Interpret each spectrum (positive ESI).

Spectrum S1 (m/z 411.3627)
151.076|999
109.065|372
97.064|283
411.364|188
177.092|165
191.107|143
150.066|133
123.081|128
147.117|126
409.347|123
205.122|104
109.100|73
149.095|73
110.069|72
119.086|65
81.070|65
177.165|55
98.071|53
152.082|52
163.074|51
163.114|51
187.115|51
Composition C29H47O+; not identified further. This scan alone may not settle the call. Much of the strong signal is not assigned to this ion. Retention time: 10.8 min.

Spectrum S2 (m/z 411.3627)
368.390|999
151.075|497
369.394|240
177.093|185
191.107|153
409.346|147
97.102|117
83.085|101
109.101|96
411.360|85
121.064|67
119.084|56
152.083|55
Ion formula probably C29H47O+. This scan alone may not settle the call. Much of the strong signal is not assigned to this ion. Retention time: 10.8 min.

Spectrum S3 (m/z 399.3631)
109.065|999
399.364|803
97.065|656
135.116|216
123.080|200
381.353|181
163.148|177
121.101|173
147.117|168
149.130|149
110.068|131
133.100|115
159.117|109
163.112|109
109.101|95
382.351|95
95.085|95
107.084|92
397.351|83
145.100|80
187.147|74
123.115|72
Tentatively campest-4-en-3-one, CC(C)C(C)CCC(C)C1CCC2C3CCC4=CC(=O)CCC4(C)C3CCC12C (C28H46O, [M+H]+). Likely class: Steroids and steroid derivatives. Estimated probability 0.67. Retention time: 11.0 min.
Peaks: 399.364 C28H47O+ precursor; 381.353 C28H45+; 163.148 C12H19+; 163.112 C11H15O+; 159.117 C12H15+; 147.117 C11H15+; 145.100 C11H13+; 135.116 C10H15+; 133.100 C10H13+; 123.080 C8H11O+; 121.101 C9H13+; 109.101 C8H13+; 109.065 C7H9O+; 97.065 C6H9O+; 95.085 C7H11+
Candidates for C28H46O [M+H]+, with the chance of each: 67% campest-4-en-3-one, CC(C)C(C)CCC(C)C1CCC2C3CCC4=CC(=O)CCC4(C)C3CCC12C; 3% CCC(C)CCCC(C)C1CCC2C3CCC4=CC(=O)CCC4(C)C3CCC12C; 30% other

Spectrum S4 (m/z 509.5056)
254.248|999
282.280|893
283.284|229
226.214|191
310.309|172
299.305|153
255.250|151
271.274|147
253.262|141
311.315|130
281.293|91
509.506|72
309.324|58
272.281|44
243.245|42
Tentatively N-[2-(tetradecanoylamino)ethyl]hexadecanamide, CCCCCCCCCCCCCCCC(=O)NCCNC(=O)CCCCCCCCCCCCC or a related isomer (C32H64N2O2, [M+H]+). Likely class: Fatty Acyls. Estimated probability 0.50. Retention time: 11.1 min.
Peaks: 509.506 C32H65N2O2+ precursor; 310.309 C20H40NO+; 299.305 C18H39N2O+; 282.280 C18H36NO+; 271.274 C16H35N2O+; 254.248 C16H32NO+
Candidates for C32H64N2O2 [M+H]+, with the chance of each: 50% N-[2-(tetradecanoylamino)ethyl]hexadecanamide, CCCCCCCCCCCCCCCC(=O)NCCNC(=O)CCCCCCCCCCCCC; 50% other

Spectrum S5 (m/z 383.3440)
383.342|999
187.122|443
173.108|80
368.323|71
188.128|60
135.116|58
Ion formula probably C26H43N2+. This scan alone may not settle the call. Estimated probability 0.81. Retention time: 11.1 min.
Peaks: 383.342 C26H43N2+ precursor; 187.122 C12H15N2+; 173.108 C11H13N2+; 135.116 C10H15+

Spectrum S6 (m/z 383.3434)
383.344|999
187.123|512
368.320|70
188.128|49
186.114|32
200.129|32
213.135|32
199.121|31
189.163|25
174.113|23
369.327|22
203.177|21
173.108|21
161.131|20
Ion formula probably C26H43N2+. Estimated probability 0.82. Retention time: 11.1 min.
Peaks: 383.344 C26H43N2+ precursor; 369.327 C25H41N2+; 368.320 C25H40N2+•; 189.163 C14H21+; 187.123 C12H15N2+; 173.108 C11H13N2+

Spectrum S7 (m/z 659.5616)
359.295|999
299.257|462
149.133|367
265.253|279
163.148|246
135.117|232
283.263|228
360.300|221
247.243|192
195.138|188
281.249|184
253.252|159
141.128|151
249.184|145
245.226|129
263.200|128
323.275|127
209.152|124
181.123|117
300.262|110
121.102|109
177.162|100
C42H75O5+; most likely C42H74O5 as [M+H]+. No structure assigned. Likely class: Steroids and steroid derivatives. Estimated probability 0.85. Retention time: 11.2 min.
Peaks: 359.295 C24H39O2+; 299.257 C18H35O3+; 283.263 C18H35O2+; 281.249 C18H33O2+; 265.253 C18H33O+; 263.200 C17H27O2+; 253.252 C17H33O+; 249.184 C16H25O2+; 247.243 C18H31+; 245.226 C18H29+; 209.152 C13H21O2+; 195.138 C12H19O2+; 181.123 C11H17O2+; 163.148 C12H19+; 149.133 C11H17+; 141.128 C9H17O+; 135.117 C10H15+; 121.102 C9H13+

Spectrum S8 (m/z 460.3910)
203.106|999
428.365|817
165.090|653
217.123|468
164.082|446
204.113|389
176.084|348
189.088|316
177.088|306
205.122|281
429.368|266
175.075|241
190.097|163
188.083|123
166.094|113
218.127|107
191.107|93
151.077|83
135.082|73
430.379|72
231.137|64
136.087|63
Precursor loses CH4O to 428.365. Formula candidates: C28H50N3O2+ 0.38. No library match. Retention time: 11.3 min.

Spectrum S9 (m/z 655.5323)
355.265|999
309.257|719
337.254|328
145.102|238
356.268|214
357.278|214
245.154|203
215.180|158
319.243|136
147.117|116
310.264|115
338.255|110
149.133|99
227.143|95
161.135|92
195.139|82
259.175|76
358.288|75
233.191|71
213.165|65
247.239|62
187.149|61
C42H71O5+; most likely C42H70O5 as [M+H]+. No structure assigned. Likely class: Steroids and steroid derivatives. This scan alone may not settle the call. Estimated probability 0.89. Retention time: 11.3 min.
Peaks: 357.278 C24H37O2+; 355.265 C24H35O2+; 337.254 C24H33O+; 319.243 C24H31+; 310.264 C23H34+•; 309.257 C23H33+; 245.154 C16H21O2+; 233.191 C16H25O+; 227.143 C16H19O+; 215.180 C16H23+; 213.165 C16H21+; 187.149 C14H19+; 149.133 C11H17+; 147.117 C11H15+; 145.102 C11H13+
Candidates for C42H70O5 [M+H]+, with the chance of each: 17% 12-keto lithocholic acid-oleic acid, CCCCCCCCC=CCCCCCCCC(=O)OC1CCC2(C)C(CCC3C2CC(=O)C2(C)C(C(C)CCC(=O)O)CCC32)C1 (in silico); 83% other

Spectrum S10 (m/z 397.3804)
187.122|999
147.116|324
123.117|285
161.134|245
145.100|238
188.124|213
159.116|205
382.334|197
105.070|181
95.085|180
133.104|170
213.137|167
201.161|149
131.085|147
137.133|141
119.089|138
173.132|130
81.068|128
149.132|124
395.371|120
Fragments with one fitting formula: 173.132 C13H17+, 159.116 C12H15+, 149.132 C11H17+, 145.100 C11H13+, 137.133 C10H17+, 131.085 C10H11+, 123.117 C9H15+, 105.070 C8H9+, 95.085 C7H11+. No confident formula. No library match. Retention time: 11.4 min.

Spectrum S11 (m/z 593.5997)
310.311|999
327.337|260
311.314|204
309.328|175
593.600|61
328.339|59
[M+H]+ of C38H76N2O2; probably CCCCCCCCCCCCCCCCCC(=O)NCCNC(=O)CCCCCCCCCCCCCCCCC or a near isomer. Likely class: Fatty Acyls. Estimated probability 0.75. Retention time: 11.4 min.
Peaks: 593.600 C38H77N2O2+ precursor; 327.337 C20H43N2O+; 310.311 C20H40NO+
Candidates for C38H76N2O2 [M+H]+, with the chance of each: 75% CCCCCCCCCCCCCCCCCC(=O)NCCNC(=O)CCCCCCCCCCCCCCCCC; 25% other

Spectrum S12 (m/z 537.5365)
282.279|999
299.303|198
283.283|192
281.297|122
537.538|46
Ion formula probably C34H69N2O2+. This spectrum alone may not be enough to confirm it. Estimated probability 0.74. Retention time: 11.8 min.
Peaks: 537.538 C34H69N2O2+ precursor; 282.279 C18H36NO+
Candidates for C34H68N2O2 [M+H]+, with the chance of each: 42% N-[2-(hexadecanoylamino)ethyl]hexadecanamide, CCCCCCCCCCCCCCCC(=O)NCCNC(=O)CCCCCCCCCCCCCCC; 58% other

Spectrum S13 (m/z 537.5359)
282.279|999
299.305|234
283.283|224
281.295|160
Tentatively N-[2-(hexadecanoylamino)ethyl]hexadecanamide, CCCCCCCCCCCCCCCC(=O)NCCNC(=O)CCCCCCCCCCCCCCC or a related isomer (C34H68N2O2, [M+H]+). Likely class: Fatty Acyls. Estimated probability 0.54. Retention time: 11.8 min.
Peaks: 299.305 C18H39N2O+; 282.279 C18H36NO+; 281.295 C18H37N2+
Candidates for C34H68N2O2 [M+H]+, with the chance of each: 54% N-[2-(hexadecanoylamino)ethyl]hexadecanamide, CCCCCCCCCCCCCCCC(=O)NCCNC(=O)CCCCCCCCCCCCCCC; 46% other

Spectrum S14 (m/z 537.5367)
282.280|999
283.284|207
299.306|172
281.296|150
Tentatively N-[2-(hexadecanoylamino)ethyl]hexadecanamide, CCCCCCCCCCCCCCCC(=O)NCCNC(=O)CCCCCCCCCCCCCCC or a related isomer (C34H68N2O2, [M+H]+). Likely class: Fatty Acyls. Estimated probability 0.54. Retention time: 11.8 min.
Peaks: 299.306 C18H39N2O+; 282.280 C18H36NO+; 281.296 C18H37N2+
Candidates for C34H68N2O2 [M+H]+, with the chance of each: 54% N-[2-(hexadecanoylamino)ethyl]hexadecanamide, CCCCCCCCCCCCCCCC(=O)NCCNC(=O)CCCCCCCCCCCCCCC; 46% other

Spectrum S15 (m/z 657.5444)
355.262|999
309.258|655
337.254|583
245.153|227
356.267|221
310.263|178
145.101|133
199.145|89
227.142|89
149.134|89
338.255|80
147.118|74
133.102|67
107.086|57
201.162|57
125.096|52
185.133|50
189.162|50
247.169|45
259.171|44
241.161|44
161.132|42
C42H73O5+; most likely C42H72O5 as [M+H]+. No structure assigned. Estimated probability 0.85. Retention time: 11.9 min.
Peaks: 355.262 C24H35O2+; 337.254 C24H33O+; 309.258 C23H33+; 247.169 C16H23O2+; 245.153 C16H21O2+; 227.142 C16H19O+; 185.133 C14H17+; 161.132 C12H17+; 145.101 C11H13+; 133.102 C10H13+; 125.096 C8H13O+; 107.086 C8H11+
Candidates for C42H72O5 [M+H]+, with the chance of each: 15% CCCCCCCCCCCCCCCCCC(=O)OC1CCC2(C)C(CCC3C2CC(=O)C2(C)C(C(C)CCC(=O)O)CCC32)C1 (in silico); 3% CCCCCCC(O)CC=CCCCCCCCCOC(=O)CCC(C)C1CCC2C3CCC4CC(O)CCC4(C)C3CC(=O)C12C (in silico); 82% other

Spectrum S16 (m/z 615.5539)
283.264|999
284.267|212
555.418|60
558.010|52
[M+H]+ of C37H74O6; probably CCCCCCCCCCCCCCCC(=O)OCCOCCOCCOCCOCCCCCCCCCCCCC or a near isomer. Estimated probability 0.72. Retention time: 12.2 min.
Peaks: 283.264 C18H35O2+
Candidates for C37H74O6 [M+H]+, with the chance of each: 72% CCCCCCCCCCCCCCCC(=O)OCCOCCOCCOCCOCCCCCCCCCCCCC; 28% other

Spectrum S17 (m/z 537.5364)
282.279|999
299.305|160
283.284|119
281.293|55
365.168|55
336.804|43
Tentatively N-[2-(hexadecanoylamino)ethyl]hexadecanamide, CCCCCCCCCCCCCCCC(=O)NCCNC(=O)CCCCCCCCCCCCCCC or a related isomer (C34H68N2O2, [M+H]+). Likely class: Fatty Acyls. Estimated probability 0.51. Retention time: 12.3 min.
Peaks: 299.305 C18H39N2O+; 282.279 C18H36NO+
Candidates for C34H68N2O2 [M+H]+, with the chance of each: 39% N-[2-(hexadecanoylamino)ethyl]hexadecanamide, CCCCCCCCCCCCCCCC(=O)NCCNC(=O)CCCCCCCCCCCCCCC; 61% other

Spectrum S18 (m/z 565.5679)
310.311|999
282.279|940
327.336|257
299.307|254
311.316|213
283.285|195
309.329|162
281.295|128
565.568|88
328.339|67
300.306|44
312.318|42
[M+H]+ of C36H72N2O2; probably N-[2-(hexadecanoylamino)ethyl]octadecanamide, CCCCCCCCCCCCCCCCCC(=O)NCCNC(=O)CCCCCCCCCCCCCCC or a near isomer. Likely class: Fatty Acyls. Estimated probability 0.73. Retention time: 12.8 min.
Peaks: 565.568 C36H73N2O2+ precursor; 327.336 C20H43N2O+; 310.311 C20H40NO+; 299.307 C18H39N2O+; 282.279 C18H36NO+; 281.295 C18H37N2+
Candidates for C36H72N2O2 [M+H]+, with the chance of each: 73% N-[2-(hexadecanoylamino)ethyl]octadecanamide, CCCCCCCCCCCCCCCCCC(=O)NCCNC(=O)CCCCCCCCCCCCCCC; 27% other

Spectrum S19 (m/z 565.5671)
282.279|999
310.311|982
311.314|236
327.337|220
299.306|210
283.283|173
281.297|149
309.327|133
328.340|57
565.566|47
[M+H]+ of C36H72N2O2; probably N-[2-(hexadecanoylamino)ethyl]octadecanamide, CCCCCCCCCCCCCCCCCC(=O)NCCNC(=O)CCCCCCCCCCCCCCC or a near isomer. Likely class: Fatty Acyls. Estimated probability 0.73. Retention time: 12.8 min.
Peaks: 565.566 C36H73N2O2+ precursor; 327.337 C20H43N2O+; 310.311 C20H40NO+; 309.327 C20H41N2+; 299.306 C18H39N2O+; 282.279 C18H36NO+
Candidates for C36H72N2O2 [M+H]+, with the chance of each: 73% N-[2-(hexadecanoylamino)ethyl]octadecanamide, CCCCCCCCCCCCCCCCCC(=O)NCCNC(=O)CCCCCCCCCCCCCCC; 27% other

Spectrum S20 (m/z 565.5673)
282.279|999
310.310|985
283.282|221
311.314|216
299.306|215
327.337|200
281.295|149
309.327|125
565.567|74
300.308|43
[M+H]+ of C36H72N2O2; probably N-[2-(hexadecanoylamino)ethyl]octadecanamide, CCCCCCCCCCCCCCCCCC(=O)NCCNC(=O)CCCCCCCCCCCCCCC or a near isomer. Likely class: Fatty Acyls. Estimated probability 0.73. Retention time: 12.9 min.
Peaks: 565.567 C36H73N2O2+ precursor; 327.337 C20H43N2O+; 310.310 C20H40NO+; 309.327 C20H41N2+; 299.306 C18H39N2O+; 282.279 C18H36NO+; 281.295 C18H37N2+
Candidates for C36H72N2O2 [M+H]+, with the chance of each: 73% N-[2-(hexadecanoylamino)ethyl]octadecanamide, CCCCCCCCCCCCCCCCCC(=O)NCCNC(=O)CCCCCCCCCCCCCCC; 27% other

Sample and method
Organism: Homo sapiens
Mass spectrometer: maXis
Preparation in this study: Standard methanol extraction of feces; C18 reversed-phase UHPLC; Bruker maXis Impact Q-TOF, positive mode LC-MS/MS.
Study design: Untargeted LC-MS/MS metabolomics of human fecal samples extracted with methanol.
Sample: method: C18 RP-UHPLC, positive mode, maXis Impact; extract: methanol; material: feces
Dataset: DDW fecal samples
